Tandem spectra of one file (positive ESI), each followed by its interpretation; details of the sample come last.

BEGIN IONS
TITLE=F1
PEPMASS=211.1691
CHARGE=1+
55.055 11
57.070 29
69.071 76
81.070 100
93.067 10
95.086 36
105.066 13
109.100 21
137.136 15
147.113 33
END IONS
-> Ion C13H23O2+, likely [M+H]+ of C13H22O2; structure open. tR 26.0 min.
Possible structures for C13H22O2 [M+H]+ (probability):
  1,5-Dimethyl-1-vinylhex-4-enyl propionate, C=CC(C)(CCC=C(C)C)OC(=O)CC: 0.32
  Neryl propionate, CCC(=O)OCC=C(C)CCC=C(C)C: 0.10
  methyl 3-(3,3-dimethyl-2-bicyclo[2.2.1]heptanyl)propanoate, COC(=O)CCC1C2CCC(C2)C1(C)C: 0.03
  other: 0.55
Peaks:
  109.100: C8H13+
  95.086: C7H11+
  81.070: C6H9+
  69.071: C5H9+
  57.070: C4H9+
  55.055: C4H7+

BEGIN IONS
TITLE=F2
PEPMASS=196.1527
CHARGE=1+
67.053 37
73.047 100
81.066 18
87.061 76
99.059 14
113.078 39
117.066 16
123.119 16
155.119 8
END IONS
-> Reads as siloxane background ion. tR 26.1 min.

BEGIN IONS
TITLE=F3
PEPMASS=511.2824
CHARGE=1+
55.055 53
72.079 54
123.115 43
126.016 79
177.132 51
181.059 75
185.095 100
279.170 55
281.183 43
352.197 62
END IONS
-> By mass alone: 72.079 C4H10N+, 55.055 C4H7+. tR 26.1 min.

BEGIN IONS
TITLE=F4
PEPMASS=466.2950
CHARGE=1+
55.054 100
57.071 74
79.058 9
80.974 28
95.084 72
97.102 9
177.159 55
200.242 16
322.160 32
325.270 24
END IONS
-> Composition C22H45NO7P+; not identified further. A better scan would help confirm this. tR 26.1 min.
Peaks:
  325.270: C20H37O3+
  97.102: C7H13+
  95.084: C7H11+
  80.974: H2O3P+
  57.071: C4H9+
  55.054: C4H7+

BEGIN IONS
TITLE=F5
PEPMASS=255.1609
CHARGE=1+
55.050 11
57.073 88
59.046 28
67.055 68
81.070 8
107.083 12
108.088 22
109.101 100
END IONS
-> Neutral losses: C6H10O4 to 109.101. By mass alone: 67.055 C5H7+. tR 26.1 min.

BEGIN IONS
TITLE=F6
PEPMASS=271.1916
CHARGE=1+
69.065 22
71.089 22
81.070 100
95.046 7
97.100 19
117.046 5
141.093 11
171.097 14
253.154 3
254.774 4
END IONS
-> By mass alone: 141.093 C8H13O2+, 97.100 C7H13+, 81.070 C6H9+. Formula candidates: C15H27O4+ 0.43. tR 26.2 min.

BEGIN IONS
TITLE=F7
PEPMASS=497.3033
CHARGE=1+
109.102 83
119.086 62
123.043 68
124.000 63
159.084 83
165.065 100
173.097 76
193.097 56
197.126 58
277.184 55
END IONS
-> By mass alone: 109.102 C8H13+. tR 26.2 min.

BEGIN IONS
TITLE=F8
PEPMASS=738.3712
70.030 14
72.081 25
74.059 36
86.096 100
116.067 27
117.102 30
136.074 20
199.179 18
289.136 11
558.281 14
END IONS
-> By mass alone: 117.102 C5H13N2O+, 86.096 C5H12N+, 74.059 C3H8NO+, 72.081 C4H10N+, 70.030 C3H4NO+. Possible markers: 86.096 (leucine or isoleucine immonium). tR 26.2 min.

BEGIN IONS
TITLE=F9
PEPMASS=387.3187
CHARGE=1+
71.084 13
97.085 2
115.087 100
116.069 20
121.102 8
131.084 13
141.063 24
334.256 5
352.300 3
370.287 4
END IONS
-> Best ion formula, uncertain: C21H43N2O4+. tR 26.3 min.
Peaks:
  131.084: C10H11+
  121.102: C9H13+
  116.069: C5H10NO2+
  115.087: C5H11N2O+
  71.084: C5H11+

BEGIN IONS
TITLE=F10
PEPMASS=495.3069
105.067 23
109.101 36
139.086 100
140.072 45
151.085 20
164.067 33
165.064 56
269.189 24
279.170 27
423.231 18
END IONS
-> By mass alone: 140.072 C7H10NO2+. tR 26.3 min.

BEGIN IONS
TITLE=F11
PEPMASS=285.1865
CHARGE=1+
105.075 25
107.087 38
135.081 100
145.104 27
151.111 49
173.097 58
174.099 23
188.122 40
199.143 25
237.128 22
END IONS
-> Ion C19H25O2+, likely [M+H]+ of C19H24O2; structure open. tR 26.3 min.
Peaks:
  237.128: C17H17O+ (loss of C2H8O)
  173.097: C12H13O+
  151.111: C10H15O+
  135.081: C9H11O+

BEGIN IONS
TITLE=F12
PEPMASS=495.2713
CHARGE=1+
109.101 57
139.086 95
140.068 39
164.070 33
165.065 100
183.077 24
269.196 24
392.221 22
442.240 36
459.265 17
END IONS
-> Unknown. tR 26.3 min.

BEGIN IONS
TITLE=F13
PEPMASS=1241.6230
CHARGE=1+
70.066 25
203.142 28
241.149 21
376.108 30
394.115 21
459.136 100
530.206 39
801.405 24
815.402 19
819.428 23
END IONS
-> Ion C61H85N12O16+, likely [M+H]+ of C61H84N12O16; structure open. A better scan would help confirm this. tR 26.4 min.
Possible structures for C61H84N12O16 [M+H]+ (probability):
  Cc1c2oc3c(C)ccc(C(=O)NC4C(=O)NC(C(C)C)C(=O)N5CCCC5C(=O)N(C)CC(=O)N(C)C(C(C)C)C(=O)OC4C)c3nc-2c(C(=O)NC2C(=O)NC(C(C)C)C(=O)N3CCC3C(=O)N(C)CC(=O)N(C)C(C(C)C)C(=O)OC2C)c(N)c1=O: 0.27
  Cc1ccc(C(=O)NC2C(=O)NC(C(C)C)C(=O)N3CCCC3C(=O)N(C)CC(=O)N(C)C(C(C)C)C(=O)OC2C)c2nc3c(C(=O)NC4C(=O)NC(C(C)C)C(=O)N5CCCC5C(=O)N(C)CC(=O)N(C)C(C(C)C)C(=O)OC4C)c(N)c(=O)cc-3oc12: 0.14
  Azetomycin I, Cc1c2oc3c(C)ccc(C(=O)NC4C(O)=NC(C(C)C)C(=O)N5CCC5C(=O)N(C)CC(=O)N(C)C(C(C)C)C(=O)OC4C)c3nc-2c(C(=O)NC2C(O)=NC(C(C)C)C(=O)N3CCCC3C(=O)N(C)CC(=O)N(C)C(C(C)C)C(=O)OC2C)c(N)c1=O: 0.05
  Aurantin III, Cc1c2oc3cccc(C(=O)NC4C(O)=NC(C(C)C)C(=O)N5CCCC5C(=O)N(C)CC(=O)N(C)C(C(C)C)C(=O)OC4C)c3nc-2c(C(=O)NC2C(O)=NC(C(C)C)C(=O)N3CCCC3C(=O)N(C)CC(=O)N(C)C(C(C)C)C(=O)OC2C)c(N)c1=O: 0.05
  Actinomycin Do, Cc1c2oc3c(C)ccc(C(=O)NC4C(O)=NC(C(C)C)C(=O)N5CCCC5C(=O)N(C)CC(=O)N(C)C(C(C)C)C(=O)OC4C)c3nc-2c(C(=O)NC2C(O)=NC(C(C)C)C(=O)N3CCCC3C(O)=NCC(=O)N(C)C(C(C)C)C(=O)OC2C)c(N)c1=O: 0.03
  other: 0.46
Peaks:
  203.142: C14H19O+
  70.066: C4H8N+

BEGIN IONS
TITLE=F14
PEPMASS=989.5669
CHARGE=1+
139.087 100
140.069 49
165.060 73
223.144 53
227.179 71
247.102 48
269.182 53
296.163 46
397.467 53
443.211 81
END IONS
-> No confident match or formula. tR 26.4 min.

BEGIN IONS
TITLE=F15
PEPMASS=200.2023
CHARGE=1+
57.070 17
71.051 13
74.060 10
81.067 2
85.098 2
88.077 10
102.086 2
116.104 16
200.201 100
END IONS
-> Ion C12H26NO+, likely [M+H]+ of C12H25NO; structure open. A better scan would help confirm this. tR 26.5 min.
Possible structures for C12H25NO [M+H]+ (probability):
  Dodecanamide, CCCCCCCCCCCC(N)=O: 0.29
  amylamine-C7:0, CCCCCCC(=O)NCCCCC: 0.04
  N-decylacetamide, CCCCCCCCCCNC(C)=O: 0.03
  other: 0.64
Peaks:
  200.201: precursor
  88.077: C4H10NO+
  74.060: C3H8NO+
  57.070: C4H9+

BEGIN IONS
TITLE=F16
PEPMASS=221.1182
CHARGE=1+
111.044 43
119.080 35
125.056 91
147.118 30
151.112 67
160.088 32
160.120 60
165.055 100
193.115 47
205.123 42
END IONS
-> Best ion formula, uncertain: C13H17O3+. tR 26.5 min.

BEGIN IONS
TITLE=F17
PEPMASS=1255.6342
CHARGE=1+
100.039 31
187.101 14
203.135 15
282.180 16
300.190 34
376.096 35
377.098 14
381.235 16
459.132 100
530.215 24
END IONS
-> Tentatively Cc1c2oc3c(C)ccc(C(=O)NC4C(=O)NC(C(C)C)C(=O)N5CCCC5C(=O)N(C)CC(=O)N(C)C(C(C)C)C(=O)OC4C)c3nc-2c(C(=O)NC2C(=O)CC2OC(=O)C(C(C)C)N(C)C(=O)CN(C)C(=O)C2CCCN2C(=O)C(N)C(C)C)c(N)c1=O or a related isomer (C62H86N12O16, [M+H]+). tR 26.6 min.
Possible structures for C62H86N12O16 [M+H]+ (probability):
  Actinomycin D, Cc1c2oc3c(C)ccc(C(=O)NC4C(=O)NC(C(C)C)C(=O)N5CCCC5C(=O)N(C)CC(=O)N(C)C(C(C)C)C(=O)OC4C)c3nc-2c(C(=O)NC2C(=O)NC(C(C)C)C(=O)N3CCCC3C(=O)N(C)CC(=O)N(C)C(C(C)C)C(=O)OC2C)c(N)c1=O: 0.30
  Cc1c2oc3c(C)ccc(C(=O)OC(C)C4NC(=O)C(C(C)C)N(C)C(=O)CN(C)C(=O)C5CCCN5C(=O)C(C(C)C)NC4=O)c3nc-2c(C(=O)OC(C)C2NC(=O)C(C(C)C)N(C)C(=O)CN(C)C(=O)C3CCCN3C(=O)C(C(C)C)NC2=O)c(N)c1=O: 0.12
  Actinomycin D-CD, CCC(C)C1NC(=O)C(NC(=O)c2cccc3oc4c(C)c(=O)c(N)c(C(=O)NC5C(=O)NC(C(C)C)C(=O)N6CCCC6C(=O)N(C)CC(=O)N(C)C(C(C)C)C(=O)OC5C)c-4nc23)C(C)OC(=O)C(C(C)C)N(C)C(=O)CN(C)C(=O)C2CCCN2C1=O: 0.09
  Cc1c2oc3c(C)ccc(C(=O)NC4C(=O)NC(C(C)C)C(=O)N5CCCC5C(=O)N(C)CC(=O)N(C)C(C(C)C)C(=O)OC4C)c3nc-2c(C(=O)NC2C(=O)CC2OC(=O)C(C(C)C)N(C)C(=O)CN(C)C(=O)C2CCCN2C(=O)C(N)C(C)C)c(N)c1=O: 0.09
  Cc1c2oc3c(C)ccc(C(N)=O)c3nc-2c(C(=O)N(C2C(=O)NC(C(C)C)C(=O)N3CCCC3C(=O)N(C)CC(=O)N(C)C(C(C)C)C(=O)OC2C)C2C(=O)NC(C(C)C)C(=O)N3CCCC3C(=O)N(C)CC(=O)N(C)C(C(C)C)C(=O)OC2C)c(N)c1=O: 0.08
  other: 0.32
Peaks:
  100.039: C4H6NO2+

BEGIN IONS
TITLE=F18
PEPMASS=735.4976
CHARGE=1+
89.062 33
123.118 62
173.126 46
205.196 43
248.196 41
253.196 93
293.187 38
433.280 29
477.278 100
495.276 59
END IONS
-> By mass alone: 123.118 C9H15+. tR 26.6 min.

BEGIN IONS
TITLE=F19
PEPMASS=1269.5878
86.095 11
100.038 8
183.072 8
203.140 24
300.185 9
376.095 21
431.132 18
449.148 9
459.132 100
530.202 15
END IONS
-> By mass alone: 86.095 C5H12N+. tR 26.8 min.

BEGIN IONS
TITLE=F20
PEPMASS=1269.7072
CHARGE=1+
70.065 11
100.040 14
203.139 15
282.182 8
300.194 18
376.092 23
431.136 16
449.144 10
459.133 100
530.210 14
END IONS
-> By mass alone: 100.040 C4H6NO2+, 70.065 C4H8N+. tR 26.8 min.

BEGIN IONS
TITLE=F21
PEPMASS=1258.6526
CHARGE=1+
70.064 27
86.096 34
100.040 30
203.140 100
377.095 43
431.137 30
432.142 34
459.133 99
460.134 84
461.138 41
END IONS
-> Tentatively CCC(C)C1NC(=O)C(NC(=O)c2ccc(C)c3oc4c(C)c(=O)c(N)c(C(=O)NC5C(=O)NC(C(C)CC)C(=O)N6CCCC6C(=O)N(C)CC(=O)N(C)C(C(C)C)C(=O)OC5C)c-4nc23)C(C)OC(=O)C(C(C)C)N(C)C(=O)CN(C)C(=O)CN(C)C1=O or a related isomer (C62H88N12O16, [M+H]+). Likely class: Peptidomimetics. The selected precursor is its M+1 isotope peak. tR 26.8 min.

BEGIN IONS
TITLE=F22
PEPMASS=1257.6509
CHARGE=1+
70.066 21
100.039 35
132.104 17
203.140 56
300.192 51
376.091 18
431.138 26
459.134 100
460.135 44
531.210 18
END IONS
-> Ion C62H89N12O16+, likely [M+H]+ of C62H88N12O16; structure open. tR 26.9 min.
Possible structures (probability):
  Cc1c2oc3c(C)ccc(C(=O)NC4C(=O)NC(C(C)C)C(=O)N5CCCC5C(=O)N(C)CC(=O)N(C)C(C(C)C)C(=O)OC4C)c3nc-2c(C(=O)NC2C(=O)NC(C(C)C)C(=O)N3CCCC3C(=O)N(C)CC(=O)N(C)C(C(C)C)C(=O)OC2C)cc1=O as [M+NH4]+: 0.06
  Cc1c2oc3c(C)ccc(C(=O)NC4C(=O)NC(C(C)C)C(=O)N5CCCC5C(=O)N(C)CC(=O)N(C)C(C(C)C)C(O)OC4C)c3nc-2c(C(=O)NC2C(=O)NC(C(C)C)C(=O)N3CCCC3C(=O)N(C)CC(=O)N(C)C(C(C)C)C(=O)OC2C)c(N)c1=O as [M+H]+ (in silico): 0.05
  other: 0.89
Peaks:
  203.140: C9H19N2O3+
  100.039: C4H6NO2+
  70.066: C4H8N+

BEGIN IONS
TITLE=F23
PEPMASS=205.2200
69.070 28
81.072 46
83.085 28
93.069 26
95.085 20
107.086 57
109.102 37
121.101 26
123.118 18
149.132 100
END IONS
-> No confident match or formula. tR 26.9 min.

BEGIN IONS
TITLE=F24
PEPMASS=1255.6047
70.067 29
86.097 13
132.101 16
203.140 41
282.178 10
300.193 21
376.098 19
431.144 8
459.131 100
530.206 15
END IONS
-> Best ion formula, uncertain: C61H83N12O17+. tR 26.9 min.
Possible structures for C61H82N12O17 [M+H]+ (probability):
  C-Demethylactinomycin, Cc1c2oc3cccc(C(=O)NC4C(=O)NC(C(C)C)C(=O)N5CCCC5C(=O)N(C)CC(=O)N(C)C(C(C)C)C(=O)OC4C)c3nc-2c(C(=O)NC2C(=O)NC(C(C)C)C(=O)N3C(=O)CCC3C(=O)N(C)CC(=O)N(C)C(C(C)C)C(=O)OC2C)c(N)c1=O: 0.20
  Actinomycin Y9, Cc1c2oc3c(C)ccc(C(=O)NC4C(=O)NC(C(C)C)C(=O)N5C(C)CCC5C(=O)N(C)CC(=O)N(C)C(C(C)C)C(=O)OC4C)c3nc-2c(C(=O)NC2C(=O)NC(C(C)C)C(=O)N3CC(=O)CC3C(=O)N(C)CC(=O)N(C)C(C)C(=O)OC2C)c(N)c1=O: 0.05
  other: 0.75
Peaks:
  86.097: C5H12N+
  70.067: C4H8N+

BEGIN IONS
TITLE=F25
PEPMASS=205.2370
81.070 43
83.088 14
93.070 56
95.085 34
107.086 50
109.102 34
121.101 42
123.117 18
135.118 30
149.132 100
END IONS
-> Unassigned. tR 26.9 min.

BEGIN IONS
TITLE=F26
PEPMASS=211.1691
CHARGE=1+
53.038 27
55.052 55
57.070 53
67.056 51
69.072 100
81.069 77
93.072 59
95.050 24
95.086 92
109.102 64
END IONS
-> Ion C13H23O2+, likely [M+H]+ of C13H22O2; structure open. tR 27.0 min.
Possible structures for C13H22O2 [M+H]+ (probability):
  Terpinyl propionate, CCC(=O)OC(C)(C)C1CC=C(C)CC1: 0.21
  Bornyl propanoate, CCC(=O)OC1CC2CCC1(C)C2(C)C: 0.11
  1,5-Dimethyl-1-vinylhex-4-enyl propionate, C=CC(C)(CCC=C(C)C)OC(=O)CC: 0.05
  other: 0.63
Peaks:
  109.102: C8H13+
  95.086: C7H11+
  95.050: C6H7O+
  81.069: C6H9+
  69.072: C5H9+
  57.070: C4H9+
  53.038: C4H5+

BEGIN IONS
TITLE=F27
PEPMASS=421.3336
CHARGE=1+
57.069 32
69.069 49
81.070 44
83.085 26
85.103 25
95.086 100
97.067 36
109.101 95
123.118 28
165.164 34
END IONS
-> Formula candidates: C26H45O4+ 0.64. Assuming C26H45O4+: peaks explained: 165.164 C12H21+, 123.118 C9H15+, 109.101 C8H13+, 95.086 C7H11+, 85.103 C6H13+, 83.085 C6H11+, 81.070 C6H9+, 69.069 C5H9+, 57.069 C4H9+. tR 27.0 min.

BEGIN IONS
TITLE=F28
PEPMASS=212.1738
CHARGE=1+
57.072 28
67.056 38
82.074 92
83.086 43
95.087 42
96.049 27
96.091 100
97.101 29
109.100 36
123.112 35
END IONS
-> Best ion formula, uncertain: C13H23O2+. The selected precursor is its M+1 isotope peak. tR 27.0 min.

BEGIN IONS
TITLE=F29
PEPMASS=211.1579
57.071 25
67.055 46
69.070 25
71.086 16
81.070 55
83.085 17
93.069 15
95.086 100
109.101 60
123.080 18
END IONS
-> Not annotated. tR 27.0 min.

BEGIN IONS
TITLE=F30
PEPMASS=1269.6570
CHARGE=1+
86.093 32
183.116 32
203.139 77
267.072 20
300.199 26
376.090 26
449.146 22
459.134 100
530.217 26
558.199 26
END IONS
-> Best ion formula, uncertain: C63H89N12O16+. tR 27.0 min.
Possible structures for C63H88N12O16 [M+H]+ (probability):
  Cactinomycin, CCC(C)C1NC(=O)C(NC(=O)c2c3nc4c(C(=O)NC5C(=O)NC(C(C)C)C(=O)N6CCCC6C(=O)N(C)CC(=O)N(C)C(C(C)C)C(=O)OC5C)ccc(C)c4oc-3c(C)c(=O)c2N)C(C)OC(=O)C(C(C)C)N(C)C(=O)CN(C)C(=O)C2CCCN2C1=O: 0.37
  Actinomycin Au7b, Cc1c2oc3c(C)ccc(C(=O)NC4C(O)=NC(C(C)C)C(=O)N5CCCC5C(=O)N(C)CC(=O)N(C)C(C(C)C)C(=O)OC4C)c3nc-2c(C(=O)NC2C(O)=NC(CC(C)C)C(=O)N3CCCC3C(=O)N(C)CC(=O)N(C)C(C(C)C)C(=O)OC2C)c(N)c1=O: 0.04
  Actinomycin Pip 1a, Cc1c2oc3c(C)ccc(C(=O)NC4C(O)=NC(C(C)C)C(=O)N5CCCC5C(=O)N(C)CC(=O)N(C)C(C(C)C)C(=O)OC4C)c3nc-2c(C(=O)NC2C(O)=NC(C(C)C)C(=O)N3CCCCC3C(=O)N(C)CC(=O)N(C)C(C(C)C)C(=O)OC2C)c(N)c1=O: 0.03
  other: 0.56
Peaks:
  203.139: C9H19N2O3+
  183.116: C14H15+

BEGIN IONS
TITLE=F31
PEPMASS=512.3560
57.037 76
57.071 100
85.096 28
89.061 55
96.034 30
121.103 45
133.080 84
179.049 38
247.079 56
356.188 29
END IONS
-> By mass alone: 121.103 C9H13+, 89.061 C4H9O2+, 57.071 C4H9+. Possible markers: 89.061 (polyethylene glycol unit). tR 27.1 min.

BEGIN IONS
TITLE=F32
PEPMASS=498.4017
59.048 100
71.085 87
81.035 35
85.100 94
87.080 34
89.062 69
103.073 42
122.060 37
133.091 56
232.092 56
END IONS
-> Best ion formula, uncertain: C25H56NO8+. A better scan would help confirm this. tR 27.1 min.
Peaks:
  87.080: C5H11O+
  85.100: C6H13+
  81.035: C5H5O+
  71.085: C5H11+
  59.048: C3H7O+

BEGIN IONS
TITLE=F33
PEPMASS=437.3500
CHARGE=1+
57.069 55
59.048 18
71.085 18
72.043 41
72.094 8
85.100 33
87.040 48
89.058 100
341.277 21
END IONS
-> Best ion formula, uncertain: C23H49O7+. This ion alone may not settle the call. tR 27.1 min.
Peaks:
  89.058: C4H9O2+
  85.100: C6H13+
  71.085: C5H11+
  59.048: C3H7O+
  57.069: C4H9+

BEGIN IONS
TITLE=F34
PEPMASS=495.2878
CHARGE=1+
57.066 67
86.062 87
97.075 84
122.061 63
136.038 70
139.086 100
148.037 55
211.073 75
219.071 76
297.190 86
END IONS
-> No confident match or formula. tR 27.1 min.

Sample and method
Species: Nocardia sp.
MS platform: 6530A Q-TOF LC/MS
Study design: Extracts of environmental Streptomyces and Nocardia actinobacterial isolates from Mexico were profiled by LC-MS/MS for natural products discovery. The design is a survey of isolates without treatment groups.
Strain: CC227C
Latitude and longitude as deposited: 26.59 N, 102.03 W
Data set: Mexican Actinobacterial Isolates
Keywords: Streptomyces, Nocardia, Natural products
